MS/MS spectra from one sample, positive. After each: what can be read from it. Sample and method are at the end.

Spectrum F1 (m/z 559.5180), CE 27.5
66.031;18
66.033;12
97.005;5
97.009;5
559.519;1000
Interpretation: [M+Na]+ of C34H68N2O2; a weak lead is N-[2-(hexadecanoylamino)ethyl]hexadecanamide, CCCCCCCCCCCCCCCC(=O)NCCNC(=O)CCCCCCCCCCCCCCC or something close to it. Likely class: Fatty Acyls. Another ion of the same compound would help confirm this. Elutes at 737 s.
Annotated peaks: 66.031 C2H5NNa+; 66.033 C4H4N+; 559.519 C34H68N2NaO2+ (precursor)

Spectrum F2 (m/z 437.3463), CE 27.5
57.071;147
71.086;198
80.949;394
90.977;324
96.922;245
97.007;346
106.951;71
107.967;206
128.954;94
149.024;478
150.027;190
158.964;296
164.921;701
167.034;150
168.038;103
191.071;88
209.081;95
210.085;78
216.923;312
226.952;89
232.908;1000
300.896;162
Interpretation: Ion formula C26H46NO4+; adduct and structure open. The selected precursor is its M+1 isotope peak. Elutes at 746 s.

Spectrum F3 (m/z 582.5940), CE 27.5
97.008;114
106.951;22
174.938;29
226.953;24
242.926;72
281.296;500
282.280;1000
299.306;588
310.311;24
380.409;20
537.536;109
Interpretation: [M+NH4]+ of C36H72N2O2; a weak lead is N-[2-(hexadecanoylamino)ethyl]octadecanamide, CCCCCCCCCCCCCCCCCC(=O)NCCNC(=O)CCCCCCCCCCCCCCC or something close to it. Elutes at 738 s.
Chance of each structure for C36H72N2O2 [M+NH4]+: N-[2-(hexadecanoylamino)ethyl]octadecanamide, CCCCCCCCCCCCCCCCCC(=O)NCCNC(=O)CCCCCCCCCCCCCCC: 0.65; other: 0.35
Annotated peaks: 281.296 C18H37N2+; 282.280 C18H36NO+; 299.306 C18H39N2O+; 537.536 C34H69N2O2+ (loss of C2H7N)

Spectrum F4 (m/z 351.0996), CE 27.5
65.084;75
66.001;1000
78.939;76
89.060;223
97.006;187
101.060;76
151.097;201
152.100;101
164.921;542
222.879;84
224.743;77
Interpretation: Ion formula C19H20KO4+; adduct and structure open. Another ion of the same compound would help confirm this. Some main peaks are unassigned, so the spectrum may be mixed. Elutes at 739 s.

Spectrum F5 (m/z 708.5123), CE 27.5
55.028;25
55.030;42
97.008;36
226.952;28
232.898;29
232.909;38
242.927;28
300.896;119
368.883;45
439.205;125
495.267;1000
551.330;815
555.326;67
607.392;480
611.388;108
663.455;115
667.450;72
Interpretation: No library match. Formula candidates: C44H71NO4P+ 0.28. Losses from the precursor: C2H7N to 663.455. Elutes at 738 s.

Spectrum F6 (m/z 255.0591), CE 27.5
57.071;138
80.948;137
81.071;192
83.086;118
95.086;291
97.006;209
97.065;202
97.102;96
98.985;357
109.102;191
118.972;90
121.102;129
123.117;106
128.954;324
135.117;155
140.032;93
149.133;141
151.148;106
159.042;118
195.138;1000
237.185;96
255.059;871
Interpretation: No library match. Formula: undetermined. The spectrum may be mixed. Elutes at 744 s.

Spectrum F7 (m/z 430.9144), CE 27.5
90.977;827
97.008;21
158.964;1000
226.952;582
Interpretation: Reads as salt cluster ion (C6H6O12Na7+). Elutes at 742 s.

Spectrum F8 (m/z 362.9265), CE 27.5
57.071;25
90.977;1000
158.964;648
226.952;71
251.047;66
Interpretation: Reads as salt cluster ion (C5H5O10Na6+). Elutes at 737 s.

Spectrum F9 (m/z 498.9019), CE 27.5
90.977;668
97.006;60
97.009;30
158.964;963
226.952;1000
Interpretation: Reads as salt cluster ion (C7H3O10F6Na6+). Elutes at 740 s.

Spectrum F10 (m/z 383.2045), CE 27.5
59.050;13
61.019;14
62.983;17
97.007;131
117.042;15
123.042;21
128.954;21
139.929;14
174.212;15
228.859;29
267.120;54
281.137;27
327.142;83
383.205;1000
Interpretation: Ion formula C18H32NaO7+; adduct and structure open. A better scan would help confirm this. Elutes at 738 s.

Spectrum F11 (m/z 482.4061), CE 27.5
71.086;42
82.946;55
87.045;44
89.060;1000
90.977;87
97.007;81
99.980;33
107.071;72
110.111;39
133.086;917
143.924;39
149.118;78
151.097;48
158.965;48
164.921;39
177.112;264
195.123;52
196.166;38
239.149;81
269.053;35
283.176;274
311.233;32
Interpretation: Ion C25H56NO7+, likely [M+NH4]+ of C25H52O7; structure open. Likely class: Organooxygen compounds. Elutes at 743 s.
Chance of each structure for C25H52O7 [M+NH4]+: CCCCCCCCCCCCCOCCOCCOCCOCCOCCOCCO: 0.27; CCCCCCCCCCCC(C)OCCOCCOCCOCCOCCOCCO (in silico): 0.08; other: 0.65
Annotated peaks: 71.086 C5H11+; 87.045 C4H7O2+; 107.071 C4H11O3+; 149.118 C7H17O3+; 151.097 C6H15O4+; 195.123 C8H19O5+; 239.149 C10H23O6+; 283.176 C12H27O7+

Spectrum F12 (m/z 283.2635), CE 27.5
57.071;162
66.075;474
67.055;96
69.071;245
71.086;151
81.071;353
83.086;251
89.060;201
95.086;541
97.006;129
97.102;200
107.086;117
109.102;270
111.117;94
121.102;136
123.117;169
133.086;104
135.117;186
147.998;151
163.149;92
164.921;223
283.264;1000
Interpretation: Ion C18H35O2+, likely [M+H]+ of C18H34O2; structure open. Elutes at 741 s.
Annotated peaks: 57.071 C4H9+; 67.055 C5H7+; 69.071 C5H9+; 71.086 C5H11+; 81.071 C6H9+; 83.086 C6H11+; 95.086 C7H11+; 97.102 C7H13+; 107.086 C8H11+; 109.102 C8H13+; 111.117 C8H15+; 121.102 C9H13+; 123.117 C9H15+; 135.117 C10H15+; 283.264 C18H35O2+ (precursor)

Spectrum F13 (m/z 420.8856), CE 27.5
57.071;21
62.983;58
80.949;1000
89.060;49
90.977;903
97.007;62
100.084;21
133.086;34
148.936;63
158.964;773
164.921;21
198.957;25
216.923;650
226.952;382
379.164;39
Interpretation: Reads as inorganic or metal-containing ion. Elutes at 743 s.

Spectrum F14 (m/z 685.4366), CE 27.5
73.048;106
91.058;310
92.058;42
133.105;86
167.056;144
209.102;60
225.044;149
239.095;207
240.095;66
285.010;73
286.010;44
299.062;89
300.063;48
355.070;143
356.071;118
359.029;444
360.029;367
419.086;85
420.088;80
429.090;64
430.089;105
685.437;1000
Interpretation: Ion formula C42H63NaO4P+; adduct and structure open. Another ion of the same compound would help confirm this. The spectrum may be mixed. Elutes at 740 s.

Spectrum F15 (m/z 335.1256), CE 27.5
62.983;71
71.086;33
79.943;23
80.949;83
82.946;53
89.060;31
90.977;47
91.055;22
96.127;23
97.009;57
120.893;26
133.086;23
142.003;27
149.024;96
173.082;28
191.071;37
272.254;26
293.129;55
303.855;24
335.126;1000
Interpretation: Ion formula C19H20NaO4+; adduct and structure open. Another ion of the same compound would help confirm this. Elutes at 745 s.

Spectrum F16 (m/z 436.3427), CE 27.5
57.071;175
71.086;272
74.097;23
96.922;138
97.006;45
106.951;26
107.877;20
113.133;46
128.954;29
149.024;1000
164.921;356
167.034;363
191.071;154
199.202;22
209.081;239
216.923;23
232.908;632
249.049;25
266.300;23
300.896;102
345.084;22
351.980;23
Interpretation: [M+NH4]+ of C26H42O4; a weak lead is Diisononyl phthalate, CC(C)CCCCCCOC(=O)c1ccccc1C(=O)OCCCCCCC(C)C or something close to it. Likely class: Benzene and substituted derivatives. Elutes at 739 s.
Chance of each structure for C26H42O4 [M+NH4]+: Diisononyl phthalate, CC(C)CCCCCCOC(=O)c1ccccc1C(=O)OCCCCCCC(C)C: 0.27; 3-O-pentadecyl 1-O-propyl benzene-1,3-dicarboxylate, CCCCCCCCCCCCCCCOC(=O)c1cccc(C(=O)OCCC)c1: 0.03; Dinonyl phthalate, CCCCCCCCCOC(=O)c1ccccc1C(=O)OCCCCCCCCC: 0.03; Octyl decyl phthalate, CCCCCCCCCCOC(=O)c1ccccc1C(=O)OCCCCCCCC: 0.03; other: 0.64
Annotated peaks: 57.071 C4H9+; 71.086 C5H11+; 113.133 C8H17+; 149.024 C8H5O3+; 167.034 C8H7O4+; 191.071 C11H11O3+; 209.081 C11H13O4+

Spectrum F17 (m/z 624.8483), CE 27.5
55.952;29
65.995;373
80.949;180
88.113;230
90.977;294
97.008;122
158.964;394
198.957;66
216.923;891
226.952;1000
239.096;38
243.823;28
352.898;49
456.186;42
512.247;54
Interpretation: Reads as inorganic or metal-containing ion. Elutes at 741 s.

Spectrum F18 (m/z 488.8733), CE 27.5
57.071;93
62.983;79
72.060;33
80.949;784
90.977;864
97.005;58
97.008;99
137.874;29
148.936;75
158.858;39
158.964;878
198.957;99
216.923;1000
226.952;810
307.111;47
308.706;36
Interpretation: Reads as inorganic or metal-containing ion. Elutes at 743 s.

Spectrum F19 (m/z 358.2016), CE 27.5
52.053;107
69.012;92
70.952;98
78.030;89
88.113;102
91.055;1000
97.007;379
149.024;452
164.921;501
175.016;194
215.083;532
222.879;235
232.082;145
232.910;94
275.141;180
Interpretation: Best ion formula, uncertain: C21H28NO4+. A better scan would help confirm this. Some main peaks are unassigned, so the spectrum may be mixed. Elutes at 743 s.

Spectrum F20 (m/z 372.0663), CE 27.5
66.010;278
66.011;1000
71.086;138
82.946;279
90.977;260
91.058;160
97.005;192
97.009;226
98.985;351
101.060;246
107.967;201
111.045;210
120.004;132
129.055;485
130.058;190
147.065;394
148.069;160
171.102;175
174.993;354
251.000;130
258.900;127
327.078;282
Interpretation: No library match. Formula: undetermined. By mass alone: 171.102 C9H15O3+, 147.065 C6H11O4+, 129.055 C6H9O3+, 111.045 C6H7O2+, 101.060 C5H9O2+. The spectrum may be mixed. Elutes at 739 s.

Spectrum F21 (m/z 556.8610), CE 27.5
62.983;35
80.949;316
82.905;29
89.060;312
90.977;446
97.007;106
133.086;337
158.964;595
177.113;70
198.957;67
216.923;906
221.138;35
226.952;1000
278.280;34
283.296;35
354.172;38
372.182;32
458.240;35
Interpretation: Reads as inorganic or metal-containing ion. Elutes at 740 s.

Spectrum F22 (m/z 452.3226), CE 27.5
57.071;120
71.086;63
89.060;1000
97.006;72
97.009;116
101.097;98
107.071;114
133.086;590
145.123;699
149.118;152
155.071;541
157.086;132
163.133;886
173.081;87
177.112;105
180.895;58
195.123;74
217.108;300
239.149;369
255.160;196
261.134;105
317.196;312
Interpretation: Likely Bis[2-(2-butoxyethoxy)ethyl] hexandioate, CCCCOCCOCCOC(=O)CCCCC(=O)OCCOCCOCCCC (C22H42O8, [M+NH4]+). Elutes at 740 s.
Chance of each structure for C22H42O8 [M+NH4]+: Bis[2-(2-butoxyethoxy)ethyl] hexandioate, CCCCOCCOCCOC(=O)CCCCC(=O)OCCOCCOCCCC: 0.72; other: 0.28
Annotated peaks: 57.071 C4H9+ (piece *CCCC); 71.086 C5H11+; 89.060 C4H9O2+; 101.097 C6H13O+ (piece *CCOCCCC); 107.071 C4H11O3+; 133.086 C6H13O3+; 145.123 C8H17O2+ (piece *CCOCCOCCCC); 149.118 C7H17O3+; 155.071 C8H11O3+; 157.086 C8H13O3+; 163.133 C8H19O3+ (piece *OCCOCCOCCCC); 173.081 C8H13O4+; 177.112 C8H17O4+; 195.123 C8H19O5+; 217.108 C10H17O5+; 239.149 C10H23O6+

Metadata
Acquired on: Thermo Q Exactive Orbitrap
This injection: method: ACN phase; reversed phase C18; positive mode; run type: blank
Project: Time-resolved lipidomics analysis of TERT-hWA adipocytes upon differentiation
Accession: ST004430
